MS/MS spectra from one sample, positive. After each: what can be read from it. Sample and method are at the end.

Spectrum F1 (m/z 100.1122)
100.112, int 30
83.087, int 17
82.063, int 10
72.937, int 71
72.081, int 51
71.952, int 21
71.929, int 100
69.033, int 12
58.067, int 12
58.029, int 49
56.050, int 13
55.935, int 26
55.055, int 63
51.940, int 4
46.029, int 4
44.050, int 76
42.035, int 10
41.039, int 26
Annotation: Ion C6H14N+, likely [M+H]+ of C6H13N; structure open.

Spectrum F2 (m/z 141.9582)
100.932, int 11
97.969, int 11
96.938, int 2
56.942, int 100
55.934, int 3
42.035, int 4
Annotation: Reads as inorganic or metal-containing ion. Confidence 0.80.

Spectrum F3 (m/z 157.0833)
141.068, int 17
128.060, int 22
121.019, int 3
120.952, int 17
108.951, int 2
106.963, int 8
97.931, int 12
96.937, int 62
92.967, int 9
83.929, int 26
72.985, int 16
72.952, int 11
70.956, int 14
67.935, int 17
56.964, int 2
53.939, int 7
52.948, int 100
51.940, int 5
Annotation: Reads as inorganic or metal-containing ion. Confidence 0.80.

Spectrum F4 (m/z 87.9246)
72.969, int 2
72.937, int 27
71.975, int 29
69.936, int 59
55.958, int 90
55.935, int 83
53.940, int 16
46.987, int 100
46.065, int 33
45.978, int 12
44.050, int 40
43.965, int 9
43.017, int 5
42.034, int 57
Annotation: Reads as inorganic or metal-containing ion. Confidence 0.80.

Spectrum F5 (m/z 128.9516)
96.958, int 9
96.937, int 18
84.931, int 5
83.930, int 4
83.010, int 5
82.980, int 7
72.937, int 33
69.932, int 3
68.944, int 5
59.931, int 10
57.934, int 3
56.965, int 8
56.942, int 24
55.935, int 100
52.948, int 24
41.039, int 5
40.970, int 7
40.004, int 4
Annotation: Reads as inorganic or metal-containing ion. Confidence 0.80.

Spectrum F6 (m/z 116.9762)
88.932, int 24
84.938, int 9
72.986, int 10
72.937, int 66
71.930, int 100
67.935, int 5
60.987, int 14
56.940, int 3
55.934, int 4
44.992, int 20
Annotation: Reads as inorganic or metal-containing ion. Confidence 0.80.

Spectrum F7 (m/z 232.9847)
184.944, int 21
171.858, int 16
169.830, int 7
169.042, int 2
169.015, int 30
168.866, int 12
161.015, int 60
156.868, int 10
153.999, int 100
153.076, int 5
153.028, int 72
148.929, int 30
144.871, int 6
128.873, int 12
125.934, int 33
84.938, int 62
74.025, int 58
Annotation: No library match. No formula scored well. Precursor loses SO3 to 153.028. Fragments with one fitting formula: 153.028 C6H5N2O3+.

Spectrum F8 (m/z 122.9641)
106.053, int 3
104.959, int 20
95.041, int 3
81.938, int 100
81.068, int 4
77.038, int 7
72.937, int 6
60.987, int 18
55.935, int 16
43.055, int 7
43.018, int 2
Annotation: Reads as inorganic or metal-containing ion. Confidence 0.80.

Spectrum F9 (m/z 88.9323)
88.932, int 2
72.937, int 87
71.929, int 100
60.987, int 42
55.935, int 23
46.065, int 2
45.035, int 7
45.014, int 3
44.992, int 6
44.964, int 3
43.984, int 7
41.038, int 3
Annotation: Reads as inorganic or metal-containing ion. Confidence 0.80.

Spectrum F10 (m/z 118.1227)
118.122, int 18 precursor
100.112, int 39 C6H14N+
89.937, int 2
85.088, int 2
74.096, int 18 C4H12N+
73.937, int 2
72.937, int 15
72.081, int 45 C4H10N+
71.929, int 3
59.073, int 100
58.065, int 81 C3H8N+
46.066, int 11 C2H8N+
45.034, int 26 C2H5O+
44.050, int 52 C2H6N+
42.034, int 9 C2H4N+
Annotation: Likely N,N-Diethylethanolamine, CCN(CC)CCO (C6H15NO, [M+H]+). Likely class: Organonitrogen compounds. Confidence 0.80.
Ranked candidates for C6H15NO [M+H]+: 80% N,N-Diethylethanolamine, CCN(CC)CCO; 20% other

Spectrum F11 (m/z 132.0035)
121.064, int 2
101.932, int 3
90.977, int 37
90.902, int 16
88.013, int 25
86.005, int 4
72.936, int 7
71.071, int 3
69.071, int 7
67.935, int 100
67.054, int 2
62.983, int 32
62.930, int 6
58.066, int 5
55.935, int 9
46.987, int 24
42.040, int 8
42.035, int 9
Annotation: Reads as inorganic or metal-containing ion. Confidence 0.80.

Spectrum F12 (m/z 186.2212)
186.221, int 100 precursor
139.015, int 3
130.159, int 21 C8H20N+
129.950, int 3
126.984, int 2
124.967, int 3
115.053, int 3
108.971, int 3
107.927, int 2
98.974, int 3
82.945, int 2
74.095, int 12 C4H12N+
72.937, int 2
72.082, int 5
57.070, int 30 C4H9+
54.035, int 5
43.055, int 2 C3H7+
41.039, int 6 C3H5+
Annotation: Tentative composition C12H28N+. The call may need more than this one scan. Confidence 0.84.

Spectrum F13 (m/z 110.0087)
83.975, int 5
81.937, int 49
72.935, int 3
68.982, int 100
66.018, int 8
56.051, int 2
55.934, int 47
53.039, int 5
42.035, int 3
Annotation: Reads as inorganic or metal-containing ion. Confidence 0.80.

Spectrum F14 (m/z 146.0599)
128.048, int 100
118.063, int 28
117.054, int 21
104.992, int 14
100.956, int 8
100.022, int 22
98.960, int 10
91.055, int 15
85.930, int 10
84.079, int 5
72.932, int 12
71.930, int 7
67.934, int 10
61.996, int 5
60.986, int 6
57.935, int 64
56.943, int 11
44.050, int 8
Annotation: The ion is C9H8NO+.

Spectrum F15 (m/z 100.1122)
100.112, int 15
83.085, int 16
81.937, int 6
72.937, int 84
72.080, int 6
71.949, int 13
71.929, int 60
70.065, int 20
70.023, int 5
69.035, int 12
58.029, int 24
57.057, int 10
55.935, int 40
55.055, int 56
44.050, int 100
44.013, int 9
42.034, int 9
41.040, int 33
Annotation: Ion C6H14N+, likely [M+H]+ of C6H13N; structure open.

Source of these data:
Organism: Homo sapiens
Acquired on: 6545 Q-TOF LC/MS
Project: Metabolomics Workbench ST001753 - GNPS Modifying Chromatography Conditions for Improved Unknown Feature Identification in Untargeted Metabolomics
